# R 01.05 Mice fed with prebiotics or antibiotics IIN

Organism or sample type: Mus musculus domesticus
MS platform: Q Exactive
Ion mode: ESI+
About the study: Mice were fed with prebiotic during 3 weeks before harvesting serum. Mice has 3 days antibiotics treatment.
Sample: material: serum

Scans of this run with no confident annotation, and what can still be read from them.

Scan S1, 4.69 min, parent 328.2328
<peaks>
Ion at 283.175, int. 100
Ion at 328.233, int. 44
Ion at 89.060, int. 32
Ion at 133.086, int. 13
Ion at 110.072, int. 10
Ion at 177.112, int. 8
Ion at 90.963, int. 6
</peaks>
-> [M+NH4]+ of C14H30O7; best candidate, uncertain: CCOCCOCCOCCOCCOCCOCCO. Class: Organooxygen compounds.
Candidates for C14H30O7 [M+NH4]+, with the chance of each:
- CCOCCOCCOCCOCCOCCOCCO, p=0.61
- none of these, p=0.39
Fragment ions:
- 328.233 precursor
- 283.175 C12H27O7+ loss of C2H7N
- 177.112 C8H17O4+
- 133.086 C6H13O3+
- 89.060 C4H9O2+

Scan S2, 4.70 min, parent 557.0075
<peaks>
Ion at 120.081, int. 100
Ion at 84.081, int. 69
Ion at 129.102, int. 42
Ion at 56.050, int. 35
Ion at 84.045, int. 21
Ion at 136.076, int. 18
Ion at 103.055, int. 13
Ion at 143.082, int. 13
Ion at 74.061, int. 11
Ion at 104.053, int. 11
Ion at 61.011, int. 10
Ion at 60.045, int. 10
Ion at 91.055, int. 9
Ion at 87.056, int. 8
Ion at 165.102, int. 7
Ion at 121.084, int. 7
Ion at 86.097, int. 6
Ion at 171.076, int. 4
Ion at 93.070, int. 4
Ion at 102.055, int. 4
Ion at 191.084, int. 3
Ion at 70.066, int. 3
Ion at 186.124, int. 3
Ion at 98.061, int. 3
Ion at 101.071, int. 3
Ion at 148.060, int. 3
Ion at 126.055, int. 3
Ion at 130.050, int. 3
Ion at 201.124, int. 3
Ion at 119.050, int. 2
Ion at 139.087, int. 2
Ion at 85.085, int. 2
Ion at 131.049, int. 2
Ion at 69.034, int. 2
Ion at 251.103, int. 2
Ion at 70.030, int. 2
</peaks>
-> Unassigned.

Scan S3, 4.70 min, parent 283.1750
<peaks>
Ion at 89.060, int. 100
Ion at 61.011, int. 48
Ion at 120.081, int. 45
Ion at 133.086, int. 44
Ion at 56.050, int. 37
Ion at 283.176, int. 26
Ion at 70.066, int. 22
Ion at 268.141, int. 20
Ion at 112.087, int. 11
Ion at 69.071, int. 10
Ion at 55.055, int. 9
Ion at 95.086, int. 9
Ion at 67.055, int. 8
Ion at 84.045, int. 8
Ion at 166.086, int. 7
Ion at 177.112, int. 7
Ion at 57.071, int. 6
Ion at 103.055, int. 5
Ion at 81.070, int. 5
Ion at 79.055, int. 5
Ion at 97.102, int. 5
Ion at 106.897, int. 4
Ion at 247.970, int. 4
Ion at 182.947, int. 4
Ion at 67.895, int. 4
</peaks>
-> No confident match or formula.

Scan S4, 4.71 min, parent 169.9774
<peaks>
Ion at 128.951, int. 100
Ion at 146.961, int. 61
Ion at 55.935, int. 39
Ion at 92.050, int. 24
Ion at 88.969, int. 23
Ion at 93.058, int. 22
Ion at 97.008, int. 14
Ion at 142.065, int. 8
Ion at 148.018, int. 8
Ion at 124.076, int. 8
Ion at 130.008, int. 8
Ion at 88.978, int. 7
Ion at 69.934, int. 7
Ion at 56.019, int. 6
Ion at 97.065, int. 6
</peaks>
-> Reads as inorganic or metal-containing ion.

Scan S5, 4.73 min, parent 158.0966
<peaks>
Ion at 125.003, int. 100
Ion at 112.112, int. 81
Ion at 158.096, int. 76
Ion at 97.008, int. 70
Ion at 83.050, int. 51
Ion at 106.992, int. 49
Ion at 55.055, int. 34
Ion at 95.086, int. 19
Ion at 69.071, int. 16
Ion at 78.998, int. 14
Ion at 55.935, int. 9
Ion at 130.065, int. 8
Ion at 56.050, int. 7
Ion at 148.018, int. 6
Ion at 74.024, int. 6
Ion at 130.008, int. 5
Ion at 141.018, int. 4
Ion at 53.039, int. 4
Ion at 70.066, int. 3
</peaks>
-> Best ion formula, uncertain: C11H12N+. Possibly formed in the source. Much of the strong signal is not assigned to this ion.

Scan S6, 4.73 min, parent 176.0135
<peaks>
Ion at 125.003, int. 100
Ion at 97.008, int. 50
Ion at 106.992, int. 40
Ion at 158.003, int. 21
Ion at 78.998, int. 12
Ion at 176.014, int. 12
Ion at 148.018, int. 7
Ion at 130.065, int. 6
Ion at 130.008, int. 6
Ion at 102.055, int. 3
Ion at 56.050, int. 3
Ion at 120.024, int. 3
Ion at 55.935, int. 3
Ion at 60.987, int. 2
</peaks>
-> Precursor loses H2O to 158.003.

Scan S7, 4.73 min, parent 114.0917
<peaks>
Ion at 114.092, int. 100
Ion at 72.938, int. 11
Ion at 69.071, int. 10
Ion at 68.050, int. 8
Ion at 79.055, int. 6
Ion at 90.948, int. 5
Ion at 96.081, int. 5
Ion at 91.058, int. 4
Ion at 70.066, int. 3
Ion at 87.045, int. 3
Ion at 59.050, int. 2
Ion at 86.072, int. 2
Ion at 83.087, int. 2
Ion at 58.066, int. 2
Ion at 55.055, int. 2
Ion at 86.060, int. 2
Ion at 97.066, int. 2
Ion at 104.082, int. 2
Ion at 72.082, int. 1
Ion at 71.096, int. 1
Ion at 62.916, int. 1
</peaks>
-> Composition C6H12NO+; not identified further.
Fragment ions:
- 114.092 precursor
- 97.066 C6H9O+ loss of NH3
- 96.081 C6H10N+ loss of H2O
- 86.060 C4H8NO+ loss of C2H4
- 79.055 C6H7+ loss of H2O + NH3
- 72.082 C4H10N+ loss of C2H2O
- 70.066 C4H8N+ loss of C2H4O
- 69.071 C5H9+ loss of CH3NO
- 68.050 C4H6N+ loss of C2H6O
- 59.050 C3H7O+ loss of C3H5N
- 58.066 C3H8N+ loss of C3H4O
- 55.055 C4H7+ loss of C2H5NO

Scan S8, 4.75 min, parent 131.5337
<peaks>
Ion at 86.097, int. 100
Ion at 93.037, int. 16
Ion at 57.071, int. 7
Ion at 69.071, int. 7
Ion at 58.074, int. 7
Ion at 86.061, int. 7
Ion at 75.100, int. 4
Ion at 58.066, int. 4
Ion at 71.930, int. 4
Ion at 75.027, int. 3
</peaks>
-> Not annotated.

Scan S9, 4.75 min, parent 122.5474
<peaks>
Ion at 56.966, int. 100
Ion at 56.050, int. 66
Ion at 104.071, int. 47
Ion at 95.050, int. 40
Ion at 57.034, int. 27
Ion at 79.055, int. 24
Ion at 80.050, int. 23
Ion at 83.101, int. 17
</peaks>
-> Unknown.

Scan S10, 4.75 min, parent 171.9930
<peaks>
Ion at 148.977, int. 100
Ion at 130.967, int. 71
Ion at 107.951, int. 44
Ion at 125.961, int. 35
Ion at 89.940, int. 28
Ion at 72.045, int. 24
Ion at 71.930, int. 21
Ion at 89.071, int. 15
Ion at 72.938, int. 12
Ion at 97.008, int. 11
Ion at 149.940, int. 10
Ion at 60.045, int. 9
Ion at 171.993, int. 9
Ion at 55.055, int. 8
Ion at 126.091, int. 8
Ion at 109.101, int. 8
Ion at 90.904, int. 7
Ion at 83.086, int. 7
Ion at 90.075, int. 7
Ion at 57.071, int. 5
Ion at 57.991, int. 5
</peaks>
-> Reads as inorganic or metal-containing ion.

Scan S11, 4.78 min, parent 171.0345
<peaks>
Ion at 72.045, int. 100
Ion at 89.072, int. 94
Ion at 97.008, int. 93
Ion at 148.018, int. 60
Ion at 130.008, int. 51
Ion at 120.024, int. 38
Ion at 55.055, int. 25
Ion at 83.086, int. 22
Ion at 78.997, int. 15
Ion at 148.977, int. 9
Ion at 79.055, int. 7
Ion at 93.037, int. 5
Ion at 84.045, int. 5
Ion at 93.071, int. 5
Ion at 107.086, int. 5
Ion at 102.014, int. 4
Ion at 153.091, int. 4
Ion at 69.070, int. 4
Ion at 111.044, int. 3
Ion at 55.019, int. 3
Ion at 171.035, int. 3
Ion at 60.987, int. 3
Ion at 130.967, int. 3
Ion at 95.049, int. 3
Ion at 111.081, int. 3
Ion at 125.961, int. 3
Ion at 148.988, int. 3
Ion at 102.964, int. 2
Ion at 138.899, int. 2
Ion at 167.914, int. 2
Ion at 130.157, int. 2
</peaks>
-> Not annotated.

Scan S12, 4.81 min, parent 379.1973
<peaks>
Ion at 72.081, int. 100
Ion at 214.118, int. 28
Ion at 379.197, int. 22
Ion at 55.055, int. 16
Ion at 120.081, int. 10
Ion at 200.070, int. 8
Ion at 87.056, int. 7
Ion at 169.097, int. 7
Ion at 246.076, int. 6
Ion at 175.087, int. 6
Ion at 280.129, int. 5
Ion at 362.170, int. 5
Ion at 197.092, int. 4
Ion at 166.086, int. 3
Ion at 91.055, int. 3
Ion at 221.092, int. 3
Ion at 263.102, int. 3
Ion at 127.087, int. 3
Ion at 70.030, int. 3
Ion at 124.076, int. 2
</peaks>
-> Likely Val-Asn-Phe, CC(C)C(N)C(=O)NC(CC(N)=O)C(=O)NC(Cc1ccccc1)C(=O)O or a close isomer (C18H26N4O5, [M+H]+).
Candidates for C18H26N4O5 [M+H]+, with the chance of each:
- Val-Asn-Phe, CC(C)C(N)C(=O)NC(CC(N)=O)C(=O)NC(Cc1ccccc1)C(=O)O, p=0.78
- none of these, p=0.22
Fragment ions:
- 379.197 precursor
- 280.129 C13H18N3O4+ loss of C5H9NO
- 214.118 C9H16N3O3+
- 200.070 C12H10NO2+
- 197.092 C9H13N2O3+
- 175.087 C10H11N2O+
- 169.097 C8H13N2O2+
- 120.081 C8H10N+
- 87.056 C3H7N2O+
- 72.081 C4H10N+
- 55.055 C4H7+

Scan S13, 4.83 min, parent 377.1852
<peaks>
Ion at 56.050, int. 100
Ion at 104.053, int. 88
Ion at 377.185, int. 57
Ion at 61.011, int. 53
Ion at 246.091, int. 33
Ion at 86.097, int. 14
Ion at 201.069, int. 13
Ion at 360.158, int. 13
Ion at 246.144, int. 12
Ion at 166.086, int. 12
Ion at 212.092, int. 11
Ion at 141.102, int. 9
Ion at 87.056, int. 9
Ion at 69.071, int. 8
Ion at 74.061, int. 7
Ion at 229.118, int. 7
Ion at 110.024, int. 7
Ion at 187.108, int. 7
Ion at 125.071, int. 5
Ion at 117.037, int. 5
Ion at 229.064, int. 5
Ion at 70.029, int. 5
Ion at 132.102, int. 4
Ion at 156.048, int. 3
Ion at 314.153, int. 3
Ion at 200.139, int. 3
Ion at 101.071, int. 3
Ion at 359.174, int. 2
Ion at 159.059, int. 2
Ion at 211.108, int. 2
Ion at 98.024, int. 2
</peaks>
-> Tentatively Met-Asn-Ile, CCC(C)C(NC(=O)C(CC(N)=O)NC(=O)C(N)CCSC)C(=O)O or a related isomer (C15H28N4O5S, [M+H]+).
Candidates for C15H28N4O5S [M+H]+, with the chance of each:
- Met-Asn-Ile, CCC(C)C(NC(=O)C(CC(N)=O)NC(=O)C(N)CCSC)C(=O)O, p=0.35
- none of these, p=0.65
Fragment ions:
- 377.185 precursor
- 360.158 C15H26N3O5S+ loss of NH3
- 246.091 C9H16N3O3S+
- 229.118 C10H17N2O4+
- 229.064 C9H13N2O3S+
- 212.092 C10H14NO4+
- 201.069 C8H13N2O2S+
- 187.108 C8H15N2O3+
- 166.086 C9H12NO2+
- 141.102 C7H13N2O+
- 125.071 C6H9N2O+
- 117.037 C5H9OS+
- 110.024 C5H4NO2+
- 104.053 C4H10NS+
- 87.056 C3H7N2O+
- 86.097 C5H12N+
- 74.061 C3H8NO+
- 70.029 C3H4NO+
- 69.071 C5H9+
- 61.011 C2H5S+
- 56.050 C3H6N+

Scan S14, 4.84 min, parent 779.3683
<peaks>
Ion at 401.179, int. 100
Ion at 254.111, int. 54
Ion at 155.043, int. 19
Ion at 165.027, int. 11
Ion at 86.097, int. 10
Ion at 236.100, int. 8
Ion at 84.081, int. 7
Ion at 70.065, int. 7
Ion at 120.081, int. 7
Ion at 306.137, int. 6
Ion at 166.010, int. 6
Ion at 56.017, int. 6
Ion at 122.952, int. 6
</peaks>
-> Likely Val-Asn-Phe, CC(C)C(N)C(=O)NC(CC(N)=O)C(=O)NC(Cc1ccccc1)C(=O)O or a close isomer (C18H26N4O5, [2M+Na]+). This ion alone may not settle the call.
Fragment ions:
- 236.100 C6H14N5O5+
- 120.081 C8H10N+
- 86.097 C5H12N+
- 84.081 C5H10N+
- 70.065 C4H8N+

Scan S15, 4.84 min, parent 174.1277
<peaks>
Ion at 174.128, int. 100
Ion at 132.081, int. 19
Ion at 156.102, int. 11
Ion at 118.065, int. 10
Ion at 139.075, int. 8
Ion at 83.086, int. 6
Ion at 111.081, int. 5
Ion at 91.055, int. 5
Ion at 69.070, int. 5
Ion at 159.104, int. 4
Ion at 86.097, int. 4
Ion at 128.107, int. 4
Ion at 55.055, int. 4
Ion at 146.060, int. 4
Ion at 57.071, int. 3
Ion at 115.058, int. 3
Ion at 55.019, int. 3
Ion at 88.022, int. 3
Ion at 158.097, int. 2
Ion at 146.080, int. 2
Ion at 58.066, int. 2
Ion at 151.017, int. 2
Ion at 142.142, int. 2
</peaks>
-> Best ion formula, uncertain: C12H16N+.
Candidates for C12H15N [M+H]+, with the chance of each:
- 2,2,4-Trimethyl-1,2-dihydroquinoline, CC1=CC(C)(C)Nc2ccccc21, p=0.13
- none of these, p=0.87
Fragment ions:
- 174.128 precursor
- 159.104 C11H13N+•
- 158.097 C11H12N+ loss of CH4
- 132.081 C9H10N+ loss of C3H6
- 118.065 C8H8N+ loss of C4H8
- 91.055 C7H7+ loss of C5H9N
- 86.097 C5H12N+ loss of C7H4
- 83.086 C6H11+ loss of C6H5N
- 69.070 C5H9+
- 58.066 C3H8N+
- 57.071 C4H9+
- 55.055 C4H7+

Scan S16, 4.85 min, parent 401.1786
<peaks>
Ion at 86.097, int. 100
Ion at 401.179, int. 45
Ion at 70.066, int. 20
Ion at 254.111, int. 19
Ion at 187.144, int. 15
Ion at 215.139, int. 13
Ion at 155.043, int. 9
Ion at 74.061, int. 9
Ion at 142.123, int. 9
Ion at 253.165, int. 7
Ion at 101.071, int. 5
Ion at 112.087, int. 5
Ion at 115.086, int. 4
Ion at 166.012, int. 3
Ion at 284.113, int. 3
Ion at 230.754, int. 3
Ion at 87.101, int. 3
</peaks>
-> Likely Val-Asn-Phe, CC(C)C(N)C(=O)NC(CC(N)=O)C(=O)NC(Cc1ccccc1)C(=O)O or a close isomer (C18H26N4O5, [M+Na]+). This ion alone may not settle the call.
Fragment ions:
- 401.179 precursor
- 254.111 C9H17N3NaO4+
- 253.165 C10H22N4NaO2+
- 215.139 C10H19N2O3+
- 155.043 C4H8N2NaO3+
- 142.123 C8H16NO+
- 112.087 C5H10N3+
- 101.071 C4H9N2O+
- 86.097 C5H12N+
- 74.061 C3H8NO+
- 70.066 C4H8N+
